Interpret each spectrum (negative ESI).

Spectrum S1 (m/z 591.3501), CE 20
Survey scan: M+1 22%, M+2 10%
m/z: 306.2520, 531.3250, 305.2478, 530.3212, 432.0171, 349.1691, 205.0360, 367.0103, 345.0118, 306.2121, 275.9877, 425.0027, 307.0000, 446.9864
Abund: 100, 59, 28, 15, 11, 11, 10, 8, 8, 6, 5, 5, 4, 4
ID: Tentative composition C29H53NO9P-. The selected precursor is its M+1 isotope peak. Elutes at 293 s.

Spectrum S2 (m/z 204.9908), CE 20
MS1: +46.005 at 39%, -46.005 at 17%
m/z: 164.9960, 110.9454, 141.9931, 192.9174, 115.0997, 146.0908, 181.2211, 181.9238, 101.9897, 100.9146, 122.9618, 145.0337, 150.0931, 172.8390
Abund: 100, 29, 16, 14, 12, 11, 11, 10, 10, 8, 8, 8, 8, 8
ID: Tentative composition C7H6ClO5-. Confidence 0.66. Elutes at 288 s.

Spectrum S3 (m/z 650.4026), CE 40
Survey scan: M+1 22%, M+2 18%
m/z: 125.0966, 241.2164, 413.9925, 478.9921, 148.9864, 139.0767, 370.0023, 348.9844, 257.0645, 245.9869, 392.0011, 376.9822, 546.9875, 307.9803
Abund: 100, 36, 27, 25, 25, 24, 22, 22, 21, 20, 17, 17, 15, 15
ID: No confident match or formula. Elutes at 289 s.

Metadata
Acquired on: Agilent 6560 Ion Mobility
Sample: run type: pooled QC; method: negative mode, DDA, reversed phase lipidomics; material: Kidney; chromatography: Reversed phase; Thermo Hypersil GOLD aQ (100 x 2.1mm,1.9um)
Data set: Hypertonic stress promotes intracellular lipid accumulation via glutamine anaplerosis
